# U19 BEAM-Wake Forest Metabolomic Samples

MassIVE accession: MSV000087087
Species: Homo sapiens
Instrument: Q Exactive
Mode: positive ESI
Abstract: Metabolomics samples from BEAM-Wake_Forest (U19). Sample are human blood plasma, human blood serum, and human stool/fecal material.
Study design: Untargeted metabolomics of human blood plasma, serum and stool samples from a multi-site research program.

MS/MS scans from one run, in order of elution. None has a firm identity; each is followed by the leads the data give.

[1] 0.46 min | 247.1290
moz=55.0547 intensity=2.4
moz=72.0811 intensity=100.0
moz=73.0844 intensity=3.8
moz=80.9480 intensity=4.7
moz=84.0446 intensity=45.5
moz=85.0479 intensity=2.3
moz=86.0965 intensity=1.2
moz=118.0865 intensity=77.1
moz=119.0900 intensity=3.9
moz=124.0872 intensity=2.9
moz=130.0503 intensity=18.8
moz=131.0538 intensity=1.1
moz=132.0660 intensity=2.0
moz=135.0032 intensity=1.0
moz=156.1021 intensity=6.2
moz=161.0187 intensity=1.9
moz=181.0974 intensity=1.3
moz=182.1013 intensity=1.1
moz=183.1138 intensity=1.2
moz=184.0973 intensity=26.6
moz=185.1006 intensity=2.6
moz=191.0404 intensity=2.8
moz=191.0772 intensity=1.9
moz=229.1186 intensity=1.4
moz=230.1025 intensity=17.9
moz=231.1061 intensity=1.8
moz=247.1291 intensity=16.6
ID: [M+H]+ of C10H18N2O5, probably gamma-glutamylvaline, CC(C)C(NC(=O)CCC(N)C(=O)O)C(=O)O. Likely class: Carboxylic acids and derivatives. (p = 0.70).
Annotated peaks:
- 247.1291 = precursor
- 230.1025 = C10H16NO5+ (NH3 lost)
- 184.0973 = C9H14NO3+ (CH5NO2 lost)
- 156.1021 = C8H14NO2+ (C2H5NO3 lost)
- 130.0503 = C5H8NO3+ (*C(=O)CCC(N)C(=O)O)
- 118.0865 = C5H12NO2+ (*NC(C(=O)O)C(C)C)
- 84.0446 = C4H6NO+
- 72.0811 = C4H10N+ valine immonium
Chance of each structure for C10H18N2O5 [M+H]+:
- gamma-glutamylvaline, CC(C)C(NC(=O)CCC(N)C(=O)O)C(=O)O, p=0.70
- 2-amino-5-[[(1S)-1-carboxybutyl]amino]-5-oxopentanoic acid, CCCC(NC(=O)CCC(N)C(=O)O)C(=O)O, p=0.04
- something else, p=0.26

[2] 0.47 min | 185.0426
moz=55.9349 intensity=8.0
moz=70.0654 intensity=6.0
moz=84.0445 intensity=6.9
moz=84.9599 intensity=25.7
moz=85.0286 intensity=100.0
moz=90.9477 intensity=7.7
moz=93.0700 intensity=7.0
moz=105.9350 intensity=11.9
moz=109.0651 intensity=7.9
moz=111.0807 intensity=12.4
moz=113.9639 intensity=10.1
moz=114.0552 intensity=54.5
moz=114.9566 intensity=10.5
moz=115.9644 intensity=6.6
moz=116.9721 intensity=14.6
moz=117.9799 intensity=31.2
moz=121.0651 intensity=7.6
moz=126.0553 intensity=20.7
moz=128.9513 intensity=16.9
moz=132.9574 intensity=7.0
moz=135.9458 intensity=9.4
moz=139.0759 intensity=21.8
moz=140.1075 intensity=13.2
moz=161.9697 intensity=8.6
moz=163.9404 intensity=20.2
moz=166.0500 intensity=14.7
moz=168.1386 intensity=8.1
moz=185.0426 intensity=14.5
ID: Best ion formula, uncertain: C6H10NaO5+. This spectrum alone may not be enough to confirm it. Some main peaks are unassigned, so the spectrum may be mixed.

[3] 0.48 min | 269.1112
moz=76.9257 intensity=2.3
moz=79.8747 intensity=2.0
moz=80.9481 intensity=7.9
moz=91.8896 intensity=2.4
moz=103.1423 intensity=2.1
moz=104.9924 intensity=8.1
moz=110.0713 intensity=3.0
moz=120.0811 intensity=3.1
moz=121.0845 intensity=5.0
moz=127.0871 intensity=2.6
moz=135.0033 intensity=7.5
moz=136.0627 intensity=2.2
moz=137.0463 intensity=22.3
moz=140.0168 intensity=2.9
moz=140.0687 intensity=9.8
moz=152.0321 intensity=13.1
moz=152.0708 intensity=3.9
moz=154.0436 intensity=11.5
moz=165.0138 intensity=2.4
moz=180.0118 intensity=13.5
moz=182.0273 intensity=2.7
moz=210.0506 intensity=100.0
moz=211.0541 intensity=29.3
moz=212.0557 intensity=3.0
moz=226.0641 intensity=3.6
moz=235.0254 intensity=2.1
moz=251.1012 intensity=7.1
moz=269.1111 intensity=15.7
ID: Best ion formula, uncertain: C10H18N2NaO5+. This scan alone may not settle the call. (p = 0.69).
Annotated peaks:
- 269.1111 = precursor
- 251.1012 = C10H16N2NaO4+ (H2O lost)
- 152.0321 = C5H7NNaO3+
- 140.0687 = C5H11NNaO2+
- 135.0033 = C2H3N2O5+

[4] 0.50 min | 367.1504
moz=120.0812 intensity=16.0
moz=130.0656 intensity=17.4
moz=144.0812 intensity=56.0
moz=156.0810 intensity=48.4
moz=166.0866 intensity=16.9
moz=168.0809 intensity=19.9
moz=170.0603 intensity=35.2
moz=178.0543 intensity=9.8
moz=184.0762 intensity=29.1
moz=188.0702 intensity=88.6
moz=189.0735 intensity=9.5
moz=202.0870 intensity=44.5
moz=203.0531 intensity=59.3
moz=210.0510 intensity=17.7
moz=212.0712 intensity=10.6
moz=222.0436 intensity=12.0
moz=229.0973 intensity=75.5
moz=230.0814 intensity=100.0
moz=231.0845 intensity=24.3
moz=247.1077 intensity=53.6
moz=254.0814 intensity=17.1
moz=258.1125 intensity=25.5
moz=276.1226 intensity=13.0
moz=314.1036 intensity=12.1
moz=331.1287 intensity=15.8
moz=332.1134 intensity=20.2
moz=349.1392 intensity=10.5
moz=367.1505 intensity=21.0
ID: Likely 1-beta-D-Glucopyranosyl-L-tryptophan, NC(Cc1cn(C2OC(CO)C(O)C(O)C2O)c2ccccc12)C(=O)O or a close isomer (C17H22N2O7, [M+H]+). (p = 0.73).
Annotated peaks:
- 367.1505 = precursor
- 349.1392 = C17H21N2O6+ (H2O lost)
- 332.1134 = C17H18NO6+ (H2O + NH3 lost)
- 331.1287 = C17H19N2O5+ (2 H2O lost)
- 314.1036 = C17H16NO5+ (2 H2O + NH3 lost)
- 276.1226 = C15H18NO4+ (C2H5NO3 lost)
- 258.1125 = C15H16NO3+
- 254.0814 = C15H12NO3+
- 247.1077 = C13H15N2O3+
- 230.0814 = C13H12NO3+
- 229.0973 = C13H13N2O2+
- 202.0870 = C12H12NO2+
- 188.0702 = C11H10NO2+
- 184.0762 = C12H10NO+
- 170.0603 = C11H8NO+
- 168.0809 = C12H10N+
- 166.0866 = C9H12NO2+
- 156.0810 = C11H10N+
- 144.0812 = C10H10N+
- 130.0656 = C9H8N+
- 120.0812 = C8H10N+
Chance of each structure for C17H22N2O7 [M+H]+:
- Tryptophan 2-C-mannoside, NC(Cc1c(C2OC(CO)C(O)C(O)C2O)[nH]c2ccccc12)C(=O)O, p=0.30
- O=C(O)C1Cc2c([nH]c3ccccc23)C(C(O)C(O)C(O)C(O)CO)N1, p=0.12
- 1-beta-D-Glucopyranosyl-L-tryptophan, NC(Cc1cn(C2OC(CO)C(O)C(O)C2O)c2ccccc12)C(=O)O, p=0.10
- something else, p=0.48

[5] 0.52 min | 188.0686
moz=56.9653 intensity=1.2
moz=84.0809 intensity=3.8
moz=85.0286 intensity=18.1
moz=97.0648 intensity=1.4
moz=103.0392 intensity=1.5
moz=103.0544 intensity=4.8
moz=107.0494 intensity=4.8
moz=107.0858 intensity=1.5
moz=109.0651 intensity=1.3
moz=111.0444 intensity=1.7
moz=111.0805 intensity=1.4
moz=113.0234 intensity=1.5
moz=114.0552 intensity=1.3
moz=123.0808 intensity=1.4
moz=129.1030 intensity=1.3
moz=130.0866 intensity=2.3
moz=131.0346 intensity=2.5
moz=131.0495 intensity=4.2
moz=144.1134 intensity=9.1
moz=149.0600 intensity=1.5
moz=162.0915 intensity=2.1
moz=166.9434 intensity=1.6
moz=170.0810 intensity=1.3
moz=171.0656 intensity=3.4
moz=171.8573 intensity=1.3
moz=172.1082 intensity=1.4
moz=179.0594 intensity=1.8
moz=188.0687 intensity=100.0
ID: [M+Na]+ of C9H11NO2, probably Phenylalanine, NC(Cc1ccccc1)C(=O)O. Another ion of the same compound would help confirm this. (p = 0.74).
Annotated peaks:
- 188.0687 = precursor
- 171.0656 = C9H10NNaO+•
- 149.0600 = C9H9O2+ (H2NNa lost)
- 131.0495 = C9H7O+ (H4NNaO lost)
- 131.0346 = C6H6NNaO+•
- 123.0808 = C8H11O+ (CNNaO lost)
- 114.0552 = C5H8NO2+ (C4H3Na lost)
- 111.0805 = C7H11O+ (C2NNaO lost)
- 111.0444 = C6H7O2+ (C3H4NNa lost)
- 109.0651 = C7H9O+ (C2H2NNaO lost)
- 107.0858 = C8H11+ (CNNaO2 lost)
- 107.0494 = C7H7O+ (C2H4NNaO lost)
- 103.0544 = C8H7+ (CH4NNaO2 lost)
- 97.0648 = C6H9O+ (C3H2NNaO lost)
- 85.0286 = C4H5O2+
- 84.0809 = C5H10N+

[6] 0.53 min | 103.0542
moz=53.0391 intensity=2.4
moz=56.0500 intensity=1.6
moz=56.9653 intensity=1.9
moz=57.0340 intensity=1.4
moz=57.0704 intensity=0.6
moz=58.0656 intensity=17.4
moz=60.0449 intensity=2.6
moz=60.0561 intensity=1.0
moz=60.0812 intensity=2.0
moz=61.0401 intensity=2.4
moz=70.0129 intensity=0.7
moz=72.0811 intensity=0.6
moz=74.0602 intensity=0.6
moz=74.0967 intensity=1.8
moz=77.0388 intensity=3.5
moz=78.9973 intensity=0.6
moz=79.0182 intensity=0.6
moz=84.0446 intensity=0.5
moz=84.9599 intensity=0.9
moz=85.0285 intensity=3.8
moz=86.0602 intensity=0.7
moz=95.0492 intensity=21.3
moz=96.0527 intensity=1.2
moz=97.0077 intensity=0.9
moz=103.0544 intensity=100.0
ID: Best ion formula, uncertain: C8H7+. Another ion of the same compound would help confirm this.

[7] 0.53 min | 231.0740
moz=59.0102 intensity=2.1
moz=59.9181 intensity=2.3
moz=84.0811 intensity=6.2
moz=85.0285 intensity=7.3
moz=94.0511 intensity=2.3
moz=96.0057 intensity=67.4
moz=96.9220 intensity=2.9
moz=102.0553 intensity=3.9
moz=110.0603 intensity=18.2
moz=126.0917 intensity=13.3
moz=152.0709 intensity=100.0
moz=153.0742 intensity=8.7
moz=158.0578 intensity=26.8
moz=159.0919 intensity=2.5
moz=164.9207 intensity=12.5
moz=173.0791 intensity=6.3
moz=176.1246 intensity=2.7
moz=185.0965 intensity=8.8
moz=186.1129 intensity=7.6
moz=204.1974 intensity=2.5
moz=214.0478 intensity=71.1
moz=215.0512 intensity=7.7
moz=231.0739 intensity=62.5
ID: [M+Na]+ of C10H12N2O3, probably Kynurenine, Nc1ccccc1C(=O)CC(N)C(=O)O. Likely class: Organooxygen compounds. (p = 0.81).
Annotated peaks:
- 231.0739 = precursor
- 214.0478 = C10H9NNaO3+ (NH3 lost)
- 158.0578 = C8H9NNaO+ (C2H3NO2 lost)
- 152.0709 = C8H10NO2+ (C2H2NNaO lost)
- 126.0917 = C7H12NO+
- 110.0603 = C6H8NO+
- 96.0057 = C2H3NNaO2+
- 85.0285 = C4H5O2+
- 84.0811 = C5H10N+
Chance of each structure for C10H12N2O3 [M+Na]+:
- Kynurenine, Nc1ccccc1C(=O)CC(N)C(=O)O, p=0.81
- something else, p=0.19

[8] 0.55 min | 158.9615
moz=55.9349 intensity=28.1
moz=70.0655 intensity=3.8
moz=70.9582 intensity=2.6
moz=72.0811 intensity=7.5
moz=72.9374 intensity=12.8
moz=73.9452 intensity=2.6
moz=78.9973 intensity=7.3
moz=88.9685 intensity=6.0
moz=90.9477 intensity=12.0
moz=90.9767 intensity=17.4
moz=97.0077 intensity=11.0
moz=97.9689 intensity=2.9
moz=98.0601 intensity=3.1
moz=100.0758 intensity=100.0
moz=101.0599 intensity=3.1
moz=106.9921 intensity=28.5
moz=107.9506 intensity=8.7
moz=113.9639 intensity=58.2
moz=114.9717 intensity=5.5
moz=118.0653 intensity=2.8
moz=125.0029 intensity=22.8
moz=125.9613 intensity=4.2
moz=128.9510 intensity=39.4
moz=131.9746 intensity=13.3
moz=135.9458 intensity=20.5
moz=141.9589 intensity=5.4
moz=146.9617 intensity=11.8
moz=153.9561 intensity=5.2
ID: Reads as inorganic or metal-containing ion. (p = 0.80)

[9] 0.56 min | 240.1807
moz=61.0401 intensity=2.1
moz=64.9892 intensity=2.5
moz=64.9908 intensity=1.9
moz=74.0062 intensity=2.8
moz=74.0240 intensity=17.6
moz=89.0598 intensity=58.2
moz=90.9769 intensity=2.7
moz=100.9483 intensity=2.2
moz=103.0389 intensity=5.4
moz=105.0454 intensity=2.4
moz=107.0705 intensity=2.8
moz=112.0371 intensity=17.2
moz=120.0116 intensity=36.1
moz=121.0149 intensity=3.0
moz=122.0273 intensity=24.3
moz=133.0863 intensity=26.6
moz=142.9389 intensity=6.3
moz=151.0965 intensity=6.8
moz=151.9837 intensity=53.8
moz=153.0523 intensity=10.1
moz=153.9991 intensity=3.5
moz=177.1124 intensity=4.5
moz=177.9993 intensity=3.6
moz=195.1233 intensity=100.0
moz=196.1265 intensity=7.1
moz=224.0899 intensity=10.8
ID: Tentatively 3,6,9,12-Tetraoxatetradecan-1-ol, CCOCCOCCOCCOCCO (C10H22O5, [M+NH4]+).

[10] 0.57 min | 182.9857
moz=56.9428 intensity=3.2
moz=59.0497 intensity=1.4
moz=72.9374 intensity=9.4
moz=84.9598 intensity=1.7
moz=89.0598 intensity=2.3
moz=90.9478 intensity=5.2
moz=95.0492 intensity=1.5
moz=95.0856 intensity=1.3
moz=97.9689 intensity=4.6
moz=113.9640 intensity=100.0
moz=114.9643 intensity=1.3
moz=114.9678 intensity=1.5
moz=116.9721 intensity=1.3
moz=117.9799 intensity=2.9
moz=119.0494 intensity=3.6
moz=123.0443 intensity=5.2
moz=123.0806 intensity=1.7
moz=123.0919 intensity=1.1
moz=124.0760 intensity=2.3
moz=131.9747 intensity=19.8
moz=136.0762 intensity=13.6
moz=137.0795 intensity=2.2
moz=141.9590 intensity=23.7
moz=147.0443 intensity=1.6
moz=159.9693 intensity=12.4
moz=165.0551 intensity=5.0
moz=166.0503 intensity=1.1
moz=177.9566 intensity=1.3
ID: Reads as inorganic or metal-containing ion. (p = 0.80)

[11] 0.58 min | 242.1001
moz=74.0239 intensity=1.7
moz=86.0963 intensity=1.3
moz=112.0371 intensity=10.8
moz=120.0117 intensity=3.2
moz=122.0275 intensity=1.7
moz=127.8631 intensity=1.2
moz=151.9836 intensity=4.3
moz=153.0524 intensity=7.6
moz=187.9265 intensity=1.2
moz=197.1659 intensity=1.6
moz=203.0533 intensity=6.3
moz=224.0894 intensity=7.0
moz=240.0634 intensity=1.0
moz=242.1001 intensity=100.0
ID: Likely pantothenic acid, CC(C)(CO)C(O)C(=O)NCCC(=O)O or a close isomer (C9H17NO5, [M+Na]+). Likely class: Organooxygen compounds. (p = 0.83).
Annotated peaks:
- 242.1001 = precursor
- 224.0894 = C9H15NNaO4+ (H2O lost)
- 153.0524 = C6H10NaO3+ (C3H7NO2 lost)
- 112.0371 = C3H7NNaO2+
- 86.0963 = C5H12N+
- 74.0239 = C2H4NO2+
Chance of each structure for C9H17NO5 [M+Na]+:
- pantothenic acid, CC(C)(CO)C(O)C(=O)NCCC(=O)O, p=0.42
- something else, p=0.58

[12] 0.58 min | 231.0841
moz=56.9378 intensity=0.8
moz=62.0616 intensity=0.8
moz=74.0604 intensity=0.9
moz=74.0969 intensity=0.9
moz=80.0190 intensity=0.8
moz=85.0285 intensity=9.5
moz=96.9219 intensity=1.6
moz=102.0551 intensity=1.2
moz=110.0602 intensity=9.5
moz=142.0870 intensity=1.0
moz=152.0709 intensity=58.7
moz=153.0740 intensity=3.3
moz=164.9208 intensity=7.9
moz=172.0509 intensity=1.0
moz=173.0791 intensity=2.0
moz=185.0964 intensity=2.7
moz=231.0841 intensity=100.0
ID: Best ion formula, uncertain: C8H16NaO6+. This scan alone may not settle the call.

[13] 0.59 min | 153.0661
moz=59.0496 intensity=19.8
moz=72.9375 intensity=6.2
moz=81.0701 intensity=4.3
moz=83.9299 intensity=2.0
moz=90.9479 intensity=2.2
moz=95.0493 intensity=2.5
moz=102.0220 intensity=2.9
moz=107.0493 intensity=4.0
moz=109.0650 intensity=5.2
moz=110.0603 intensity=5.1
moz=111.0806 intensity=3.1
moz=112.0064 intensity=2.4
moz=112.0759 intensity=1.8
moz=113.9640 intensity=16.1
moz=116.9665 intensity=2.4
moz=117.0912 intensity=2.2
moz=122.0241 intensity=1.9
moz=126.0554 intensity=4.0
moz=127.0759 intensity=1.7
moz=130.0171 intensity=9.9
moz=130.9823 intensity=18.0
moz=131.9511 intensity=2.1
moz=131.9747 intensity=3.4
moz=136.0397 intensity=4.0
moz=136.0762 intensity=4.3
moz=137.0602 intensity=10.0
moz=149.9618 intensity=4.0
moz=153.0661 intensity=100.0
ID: Likely formula C7H8N2O2 ([M+H]+, ion C7H9N2O2+).

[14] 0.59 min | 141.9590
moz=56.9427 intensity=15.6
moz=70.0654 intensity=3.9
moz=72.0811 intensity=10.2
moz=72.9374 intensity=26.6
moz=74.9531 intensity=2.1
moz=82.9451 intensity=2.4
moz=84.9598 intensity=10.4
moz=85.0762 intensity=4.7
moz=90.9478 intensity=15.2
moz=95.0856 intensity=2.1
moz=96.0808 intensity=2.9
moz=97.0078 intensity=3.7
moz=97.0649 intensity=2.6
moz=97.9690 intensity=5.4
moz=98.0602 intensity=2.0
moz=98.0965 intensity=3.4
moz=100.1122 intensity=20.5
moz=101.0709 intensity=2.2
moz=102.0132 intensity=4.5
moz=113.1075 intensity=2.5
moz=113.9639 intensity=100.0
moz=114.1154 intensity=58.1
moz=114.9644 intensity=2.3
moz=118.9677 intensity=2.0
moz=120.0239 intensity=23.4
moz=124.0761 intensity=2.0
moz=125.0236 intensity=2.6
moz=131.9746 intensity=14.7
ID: Reads as inorganic or metal-containing ion. (p = 0.80)

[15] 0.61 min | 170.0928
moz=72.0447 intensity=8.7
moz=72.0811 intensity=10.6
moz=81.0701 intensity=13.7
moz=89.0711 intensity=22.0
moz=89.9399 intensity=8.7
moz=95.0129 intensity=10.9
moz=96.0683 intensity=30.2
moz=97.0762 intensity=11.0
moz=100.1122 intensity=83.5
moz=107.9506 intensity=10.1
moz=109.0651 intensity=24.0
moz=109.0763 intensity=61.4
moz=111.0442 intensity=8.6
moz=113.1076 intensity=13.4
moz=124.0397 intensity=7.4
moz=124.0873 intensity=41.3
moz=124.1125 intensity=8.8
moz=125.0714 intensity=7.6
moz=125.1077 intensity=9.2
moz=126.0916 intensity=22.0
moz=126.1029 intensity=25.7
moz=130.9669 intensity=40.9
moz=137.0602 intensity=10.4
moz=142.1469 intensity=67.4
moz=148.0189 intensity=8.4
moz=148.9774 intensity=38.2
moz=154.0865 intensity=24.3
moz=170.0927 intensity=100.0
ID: Likely formula C7H11N3O2 ([M+H]+, ion C7H12N3O2+).

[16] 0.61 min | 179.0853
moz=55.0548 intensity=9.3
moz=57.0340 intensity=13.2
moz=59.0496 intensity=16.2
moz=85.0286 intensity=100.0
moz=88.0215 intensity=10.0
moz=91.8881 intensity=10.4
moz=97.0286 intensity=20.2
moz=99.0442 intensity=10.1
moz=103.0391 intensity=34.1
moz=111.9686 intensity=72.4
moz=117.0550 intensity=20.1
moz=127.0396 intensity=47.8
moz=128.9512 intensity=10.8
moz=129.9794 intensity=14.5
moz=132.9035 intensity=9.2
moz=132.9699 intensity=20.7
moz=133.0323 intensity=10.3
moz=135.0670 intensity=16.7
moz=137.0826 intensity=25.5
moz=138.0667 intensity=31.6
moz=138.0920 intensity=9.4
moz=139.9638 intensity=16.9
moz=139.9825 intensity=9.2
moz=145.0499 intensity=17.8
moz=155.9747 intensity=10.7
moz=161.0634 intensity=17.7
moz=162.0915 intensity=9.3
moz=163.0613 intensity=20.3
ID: Mass differences fit C3H9NO2 to 88.0215. By mass alone: 59.0496 C3H7O+, 57.0340 C3H5O+, 55.0548 C4H7+.

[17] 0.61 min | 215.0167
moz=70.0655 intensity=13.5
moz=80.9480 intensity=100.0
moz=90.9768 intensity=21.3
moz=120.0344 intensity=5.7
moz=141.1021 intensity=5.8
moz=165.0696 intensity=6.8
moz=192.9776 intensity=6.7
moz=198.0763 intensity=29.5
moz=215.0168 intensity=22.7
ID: Reads as inorganic or metal-containing ion. This scan alone may not settle the call. (p = 0.78)

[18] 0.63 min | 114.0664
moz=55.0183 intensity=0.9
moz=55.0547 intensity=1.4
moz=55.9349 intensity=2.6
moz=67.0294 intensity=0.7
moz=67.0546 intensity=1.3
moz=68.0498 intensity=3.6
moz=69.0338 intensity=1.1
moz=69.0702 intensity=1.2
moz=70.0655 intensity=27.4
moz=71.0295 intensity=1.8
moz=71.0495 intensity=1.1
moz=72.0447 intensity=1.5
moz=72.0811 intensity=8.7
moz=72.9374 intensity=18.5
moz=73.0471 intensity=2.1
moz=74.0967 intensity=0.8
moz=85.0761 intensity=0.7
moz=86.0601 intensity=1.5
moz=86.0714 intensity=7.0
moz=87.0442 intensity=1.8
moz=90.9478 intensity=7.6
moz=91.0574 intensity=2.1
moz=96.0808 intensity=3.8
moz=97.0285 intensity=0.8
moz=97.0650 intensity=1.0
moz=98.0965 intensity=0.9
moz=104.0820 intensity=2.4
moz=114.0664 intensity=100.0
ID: Best ion formula, uncertain: C4H8N3O+.

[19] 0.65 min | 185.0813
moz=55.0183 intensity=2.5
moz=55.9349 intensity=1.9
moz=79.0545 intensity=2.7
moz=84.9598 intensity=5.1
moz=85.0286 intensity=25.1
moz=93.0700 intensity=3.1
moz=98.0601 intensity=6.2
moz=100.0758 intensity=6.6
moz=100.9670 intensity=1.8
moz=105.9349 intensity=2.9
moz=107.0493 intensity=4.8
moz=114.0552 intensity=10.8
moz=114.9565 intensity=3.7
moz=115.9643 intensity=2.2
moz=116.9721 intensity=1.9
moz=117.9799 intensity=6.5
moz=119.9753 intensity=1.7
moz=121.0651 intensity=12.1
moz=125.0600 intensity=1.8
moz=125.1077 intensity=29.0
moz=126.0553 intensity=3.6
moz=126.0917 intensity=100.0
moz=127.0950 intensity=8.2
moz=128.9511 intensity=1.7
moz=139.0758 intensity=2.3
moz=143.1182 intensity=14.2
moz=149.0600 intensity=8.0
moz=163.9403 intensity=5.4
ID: The ion is C9H13O4+. This scan alone may not settle the call. Some main peaks are unassigned, so the spectrum may be mixed.
